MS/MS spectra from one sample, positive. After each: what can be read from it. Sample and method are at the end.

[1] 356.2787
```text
	75.0259 4
	118.0779 18
	133.1008 3
	161.0960 100 (C11H13O+)
	162.0989 3
	175.1113 4 (C12H15O+)
	176.1197 29
	177.0911 40 (C11H13O2+)
	178.0943 3
	249.1848 92
	250.1873 8
```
[M+NH4]+ of C20H34O4; best candidate, uncertain: 1,4-bis(2-tert-butylperoxypropan-2-yl)benzene, CC(C)(C)OOC(C)(C)c1ccc(C(C)(C)OOC(C)(C)C)cc1. (p = 0.57). Observed at 11.0 min.
Candidates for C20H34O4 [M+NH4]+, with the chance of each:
  1,4-bis(2-tert-butylperoxypropan-2-yl)benzene, CC(C)(C)OOC(C)(C)c1ccc(C(C)(C)OOC(C)(C)C)cc1 0.57
  something else 0.43

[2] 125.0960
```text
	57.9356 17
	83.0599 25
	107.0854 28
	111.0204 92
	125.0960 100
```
Ion formula probably C8H13O+. Observed at 11.0 min.

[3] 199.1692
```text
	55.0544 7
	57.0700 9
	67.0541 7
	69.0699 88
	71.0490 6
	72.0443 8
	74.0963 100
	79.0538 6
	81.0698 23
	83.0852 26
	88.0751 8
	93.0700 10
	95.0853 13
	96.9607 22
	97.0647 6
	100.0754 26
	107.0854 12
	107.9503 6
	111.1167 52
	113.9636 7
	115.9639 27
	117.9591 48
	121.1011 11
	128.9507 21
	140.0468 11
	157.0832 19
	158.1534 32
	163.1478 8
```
C12H23O2+; most likely C12H22O2 as [M+H]+. No structure assigned. Observed at 11.1 min.

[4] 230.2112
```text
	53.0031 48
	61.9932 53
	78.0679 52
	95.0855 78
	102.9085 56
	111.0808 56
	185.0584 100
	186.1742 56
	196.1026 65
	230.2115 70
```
Ion formula probably C13H28NO2+. A better scan would help confirm this. Observed at 11.1 min.

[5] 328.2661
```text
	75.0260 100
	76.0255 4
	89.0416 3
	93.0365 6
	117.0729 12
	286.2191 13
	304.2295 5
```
Mass differences fit C3H6 to 286.2191. Formula candidates: C19H38NOS+ 0.41. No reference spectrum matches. Observed at 11.1 min.

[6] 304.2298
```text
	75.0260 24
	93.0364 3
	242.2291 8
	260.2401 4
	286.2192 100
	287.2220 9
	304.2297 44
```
Mass differences fit H2O to 286.2192. Formula candidates: C19H30NO2+ 0.71; C16H34NO2S+ 0.29. Top candidate: [M+H]+ of C19H29NO2. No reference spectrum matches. Observed at 11.1 min.

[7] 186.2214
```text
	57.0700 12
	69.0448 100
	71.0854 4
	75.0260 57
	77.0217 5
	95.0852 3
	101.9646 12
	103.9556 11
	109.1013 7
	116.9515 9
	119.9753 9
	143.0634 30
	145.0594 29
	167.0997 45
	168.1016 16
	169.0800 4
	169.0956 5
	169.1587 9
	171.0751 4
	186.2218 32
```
Ion formula probably C12H28N+. The call may need more than this one scan. Much of the strong signal is not assigned to this ion. Observed at 11.1 min.

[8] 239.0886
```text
	59.0492 31 (C3H7O+)
	80.1067 6
	91.0539 7 (C7H7+)
	95.0855 6 (C7H11+)
	105.0333 100 (C7H5O+)
	119.0856 6 (C9H11+)
	123.0801 6 (C8H11O+)
	149.0593 7 (C9H9O2+)
	163.0751 69 (C10H11O2+)
	239.0896 20 (C10H16NaO5+ (precursor))
```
[M+Na]+ of C10H16O5; best candidate, uncertain: Lactone G (AA-DEG), O=C1CCCCC(=O)OCCOCCO1. Another ion of the same compound would help confirm this. (p = 0.58). Observed at 11.1 min.

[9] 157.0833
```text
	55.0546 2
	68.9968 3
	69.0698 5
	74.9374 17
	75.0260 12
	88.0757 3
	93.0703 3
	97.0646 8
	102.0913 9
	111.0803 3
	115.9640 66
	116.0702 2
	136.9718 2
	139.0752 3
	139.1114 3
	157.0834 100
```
Ion formula probably C6H14NaO3+. The call may need more than this one scan. Observed at 11.2 min.

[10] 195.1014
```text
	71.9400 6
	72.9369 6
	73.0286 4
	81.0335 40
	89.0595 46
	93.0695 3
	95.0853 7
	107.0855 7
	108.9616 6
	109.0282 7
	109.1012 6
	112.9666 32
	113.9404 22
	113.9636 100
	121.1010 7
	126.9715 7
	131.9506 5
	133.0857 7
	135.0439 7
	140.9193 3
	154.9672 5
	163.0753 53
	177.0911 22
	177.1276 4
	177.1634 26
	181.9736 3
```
C11H15O3+; most likely C11H14O3 as [M+H]+. No structure assigned. Observed at 11.2 min.

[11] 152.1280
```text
	59.0491 3
	69.0335 5 (C4H5O+)
	73.0647 100 (C4H9O+)
	78.9988 28
	79.9964 7
	88.0041 25
	89.0018 7
	89.0596 62 (C4H9O2+)
	91.0084 6
	93.0698 6
	100.0140 13
	111.0202 3
	115.9639 50
	117.0908 17 (C6H13O2+)
	117.9593 18
	125.0599 5
	133.9746 7
	135.1014 37 (C6H15O3+)
	138.9797 13
```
[M+NH4]+ of C6H14O3; best candidate, uncertain: 2-(2-Ethoxyethoxy)ethanol, CCOCCOCCO. (p = 0.58). Observed at 11.2 min.
Candidates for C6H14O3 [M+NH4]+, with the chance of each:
  2-(2-Ethoxyethoxy)ethanol, CCOCCOCCO 0.58
  something else 0.42

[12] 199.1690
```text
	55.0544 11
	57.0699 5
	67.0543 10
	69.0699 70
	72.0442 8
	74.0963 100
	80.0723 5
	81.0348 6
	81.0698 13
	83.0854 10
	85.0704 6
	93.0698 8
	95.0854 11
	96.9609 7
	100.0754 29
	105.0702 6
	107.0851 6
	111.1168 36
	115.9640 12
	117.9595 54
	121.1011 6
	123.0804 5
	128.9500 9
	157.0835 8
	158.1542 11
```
C12H23O2+; most likely C12H22O2 as [M+H]+. No structure assigned. Observed at 11.2 min.

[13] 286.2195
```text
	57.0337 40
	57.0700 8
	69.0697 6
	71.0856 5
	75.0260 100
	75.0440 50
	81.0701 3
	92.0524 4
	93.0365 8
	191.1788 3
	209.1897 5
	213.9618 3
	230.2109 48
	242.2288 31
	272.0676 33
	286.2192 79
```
Ion formula probably C12H32NO6+. Another ion of the same compound would help confirm this. Observed at 11.3 min.

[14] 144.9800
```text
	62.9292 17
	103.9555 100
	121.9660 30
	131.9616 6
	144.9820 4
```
Likely inorganic or metal-containing ion. (p = 0.80). Observed at 11.3 min.

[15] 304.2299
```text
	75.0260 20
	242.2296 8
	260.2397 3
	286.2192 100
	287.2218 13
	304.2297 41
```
Mass differences fit H2O to 286.2192. Formula candidates: C19H30NO2+ 0.76; C16H34NO2S+ 0.24. Top candidate: [M+H]+ of C19H29NO2. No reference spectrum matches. Observed at 11.3 min.

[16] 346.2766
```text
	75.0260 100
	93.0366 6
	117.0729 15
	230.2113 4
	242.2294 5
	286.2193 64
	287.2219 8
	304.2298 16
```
Mass differences fit C3H6 to 304.2298. Formula candidates: C19H40NO2S+ 0.15. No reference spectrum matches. Observed at 11.3 min.

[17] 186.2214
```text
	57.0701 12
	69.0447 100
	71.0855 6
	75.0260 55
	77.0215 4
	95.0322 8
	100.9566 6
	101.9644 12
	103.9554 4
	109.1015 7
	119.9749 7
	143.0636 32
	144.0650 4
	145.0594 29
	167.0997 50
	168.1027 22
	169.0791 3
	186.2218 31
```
Ion formula probably C12H28N+. The call may need more than this one scan. Much of the strong signal is not assigned to this ion. Observed at 11.3 min.

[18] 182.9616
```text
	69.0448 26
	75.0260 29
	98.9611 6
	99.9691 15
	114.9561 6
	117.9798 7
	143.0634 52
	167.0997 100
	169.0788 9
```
Likely inorganic or metal-containing ion. A better scan would help confirm this. (p = 0.70). Observed at 11.3 min.

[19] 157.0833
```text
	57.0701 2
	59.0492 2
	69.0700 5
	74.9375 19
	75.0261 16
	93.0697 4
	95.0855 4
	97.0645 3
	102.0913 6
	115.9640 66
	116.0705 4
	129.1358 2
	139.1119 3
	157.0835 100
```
Ion formula probably C6H14NaO3+. The call may need more than this one scan. Observed at 11.3 min.

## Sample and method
Organisms in the study include: Bacteria, Fungi
MS platform: Q Exactive Plus
Preparation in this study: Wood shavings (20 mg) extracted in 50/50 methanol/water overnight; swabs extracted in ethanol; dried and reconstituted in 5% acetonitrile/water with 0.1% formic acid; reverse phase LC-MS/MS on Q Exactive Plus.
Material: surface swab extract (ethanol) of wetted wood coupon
Extract: ethanol swab extract
Method: reverse phase LC-MS/MS, Q Exactive Plus
Data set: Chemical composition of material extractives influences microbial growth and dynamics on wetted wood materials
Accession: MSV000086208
